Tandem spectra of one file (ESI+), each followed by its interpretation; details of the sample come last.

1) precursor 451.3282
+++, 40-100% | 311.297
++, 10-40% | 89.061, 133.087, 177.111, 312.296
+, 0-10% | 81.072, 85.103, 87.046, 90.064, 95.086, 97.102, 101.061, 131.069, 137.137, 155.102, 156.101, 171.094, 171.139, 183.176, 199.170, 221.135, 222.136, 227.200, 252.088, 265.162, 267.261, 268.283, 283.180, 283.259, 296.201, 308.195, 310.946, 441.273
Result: Small ions: 97.102 C7H13+, 95.086 C7H11+. Observed at 8.0 min.

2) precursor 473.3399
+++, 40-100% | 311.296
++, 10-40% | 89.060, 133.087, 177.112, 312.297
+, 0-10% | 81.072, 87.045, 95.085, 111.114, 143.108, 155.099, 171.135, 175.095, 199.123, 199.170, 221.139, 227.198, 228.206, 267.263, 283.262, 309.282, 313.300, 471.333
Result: Tentative composition C28H45N2O4+. A better scan would help confirm this. Observed at 7.9 min.

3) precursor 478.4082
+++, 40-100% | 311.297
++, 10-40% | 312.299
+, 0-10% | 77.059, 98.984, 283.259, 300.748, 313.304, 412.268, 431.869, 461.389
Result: Ion formula C26H56NO6+; adduct and structure open. Some main peaks are unassigned, so the spectrum may be mixed. Observed at 8.1 min.

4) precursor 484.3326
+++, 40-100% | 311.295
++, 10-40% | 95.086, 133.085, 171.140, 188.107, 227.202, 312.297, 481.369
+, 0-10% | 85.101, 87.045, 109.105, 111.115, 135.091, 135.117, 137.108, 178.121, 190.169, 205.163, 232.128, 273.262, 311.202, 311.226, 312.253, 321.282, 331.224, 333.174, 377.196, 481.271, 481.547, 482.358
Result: Small ions: 137.108 C8H13N2+, 135.117 C10H15+, 135.091 C8H11N2+, 95.086 C7H11+, 87.045 C4H7O2+, 85.101 C6H13+. Observed at 7.9 min.

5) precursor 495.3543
+++, 40-100% | 311.295 [C20H39O2+ (loss of C4H13N2O4P)]
++, 10-40% | 89.061, 133.087, 177.114, 312.299
+, 0-10% | 102.068, 146.096, 171.134, 199.130, 199.170 [C12H23O2+], 221.139, 227.201 [C14H27O2+], 228.201, 283.262, 297.279, 298.277, 311.900, 313.310, 373.318
Result: Tentative composition C24H52N2O6P+. A better scan would help confirm this. Confidence 0.79. Observed at 7.9 min.

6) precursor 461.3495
+++, 40-100% | 283.263 [C18H35O2+ (loss of C7H14O5)]
++, 10-40% | 284.268, 311.299
+, 0-10% | 85.105, 89.057, 133.090, 137.133, 149.043, 177.118, 187.074, 205.196, 239.150 [C10H23O6+], 249.117, 267.279, 283.223, 284.231, 312.295
Result: Tentative composition C25H49O7+. A better scan would help confirm this. Confidence 0.71. Observed at 8.0 min.

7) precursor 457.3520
+++, 40-100% | 311.295 [C20H39O2+ (loss of C6H10O4)], 457.348 [C26H49O6+ (precursor)]
++, 10-40% | 133.087, 177.116, 312.301, 400.680
+, 0-10% | 81.069 [C6H9+], 87.043 [C4H7O2+], 89.061, 93.071, 97.065 [C6H9O+], 109.103, 152.154, 154.073, 199.167, 268.272, 398.382, 441.349, 454.310, 455.330
Result: Tentative composition C26H49O6+. A better scan would help confirm this. Confidence 0.85. Observed at 8.1 min.

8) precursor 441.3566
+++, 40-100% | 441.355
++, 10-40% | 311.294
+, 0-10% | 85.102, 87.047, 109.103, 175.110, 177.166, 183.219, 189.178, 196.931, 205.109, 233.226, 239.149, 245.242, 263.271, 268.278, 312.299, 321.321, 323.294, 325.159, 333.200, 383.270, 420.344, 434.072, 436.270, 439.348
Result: Tentative composition C26H49O5+. A better scan would help confirm this. Observed at 8.0 min.

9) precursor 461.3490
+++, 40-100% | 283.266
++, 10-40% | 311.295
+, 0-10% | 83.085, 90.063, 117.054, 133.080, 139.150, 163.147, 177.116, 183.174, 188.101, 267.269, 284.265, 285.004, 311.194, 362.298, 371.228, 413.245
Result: Tentative composition C25H49O7+. A better scan would help confirm this. Observed at 8.0 min.

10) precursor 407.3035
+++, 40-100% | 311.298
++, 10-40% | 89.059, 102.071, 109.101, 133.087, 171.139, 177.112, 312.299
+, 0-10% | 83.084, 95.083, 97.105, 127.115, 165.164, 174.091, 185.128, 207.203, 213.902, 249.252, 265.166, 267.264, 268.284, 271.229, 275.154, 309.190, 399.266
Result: Small ions: 165.164 C12H21+, 109.101 C8H13+, 89.059 C4H9O2+. Often a marker: 89.059 (polyethylene glycol unit); isomers are possible. Observed at 8.0 min.

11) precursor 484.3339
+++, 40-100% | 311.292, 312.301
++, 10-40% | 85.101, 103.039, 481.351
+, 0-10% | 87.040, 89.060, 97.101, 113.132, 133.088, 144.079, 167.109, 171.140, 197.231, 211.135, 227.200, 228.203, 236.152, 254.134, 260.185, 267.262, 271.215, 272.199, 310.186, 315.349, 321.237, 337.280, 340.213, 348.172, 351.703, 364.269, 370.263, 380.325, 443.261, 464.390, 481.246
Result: Small ions: 103.039 C4H7O3+, 85.101 C6H13+. Observed at 7.9 min.

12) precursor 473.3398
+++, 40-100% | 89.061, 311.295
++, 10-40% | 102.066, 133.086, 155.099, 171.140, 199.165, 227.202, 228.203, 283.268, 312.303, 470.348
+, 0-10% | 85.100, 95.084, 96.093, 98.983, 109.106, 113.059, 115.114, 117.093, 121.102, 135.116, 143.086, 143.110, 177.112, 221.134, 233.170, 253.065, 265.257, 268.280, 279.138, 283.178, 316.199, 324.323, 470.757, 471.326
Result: Tentative composition C28H45N2O4+. A better scan would help confirm this. Observed at 7.9 min.

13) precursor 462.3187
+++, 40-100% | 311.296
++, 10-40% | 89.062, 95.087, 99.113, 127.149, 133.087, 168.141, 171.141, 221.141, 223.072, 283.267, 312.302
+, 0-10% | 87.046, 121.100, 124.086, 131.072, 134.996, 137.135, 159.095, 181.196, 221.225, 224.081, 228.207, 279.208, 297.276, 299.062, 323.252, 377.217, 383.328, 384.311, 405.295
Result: Tentative composition C27H44NO5+. A better scan would help confirm this. Observed at 7.9 min.

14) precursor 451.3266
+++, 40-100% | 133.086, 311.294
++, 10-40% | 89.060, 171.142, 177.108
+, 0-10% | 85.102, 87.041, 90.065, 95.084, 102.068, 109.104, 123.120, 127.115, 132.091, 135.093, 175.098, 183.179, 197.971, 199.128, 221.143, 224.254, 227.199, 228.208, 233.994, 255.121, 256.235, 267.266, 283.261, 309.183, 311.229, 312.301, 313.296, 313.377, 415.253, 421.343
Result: Tentative formulas, best first: C23H47O8+ (score 0.42, explains 55%). Small ions: 89.060 C4H9O2+, 85.102 C6H13+. Often a marker: 89.060 (polyethylene glycol unit); isomers are possible. Observed at 7.9 min.

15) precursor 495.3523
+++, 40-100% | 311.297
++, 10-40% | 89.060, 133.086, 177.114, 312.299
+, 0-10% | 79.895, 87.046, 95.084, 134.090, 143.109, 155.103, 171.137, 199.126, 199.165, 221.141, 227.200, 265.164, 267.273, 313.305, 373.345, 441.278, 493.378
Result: Tentative composition C24H52N2O6P+. A better scan would help confirm this. Observed at 7.9 min.

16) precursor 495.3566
+++, 40-100% | 311.296 [C20H39O2+ (loss of C4H13N2O4P)]
++, 10-40% | 89.061, 133.087, 171.137 [C10H19O2+], 177.117, 199.170, 227.204, 312.301
+, 0-10% | 80.055, 85.099, 87.047, 90.060, 109.100 [C8H13+], 120.087, 124.084, 137.135, 144.081, 147.094, 188.020, 191.097, 221.139, 267.179, 267.268 [C18H35O+], 283.227, 283.269, 298.285, 313.307, 317.324, 330.226, 353.231, 373.312, 383.178, 397.246, 437.272, 453.103, 493.342
Result: Tentative composition C24H52N2O6P+. A better scan would help confirm this. Confidence 0.80. Observed at 7.9 min.

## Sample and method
Organism: Homo sapiens
Mass spectrometer: maXis
Study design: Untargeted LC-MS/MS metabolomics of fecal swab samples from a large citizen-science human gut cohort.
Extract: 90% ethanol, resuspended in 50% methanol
Clinical group: unhealthy (not otherwise specified)
Material: feces
Dataset: AmericanGut3K dataset
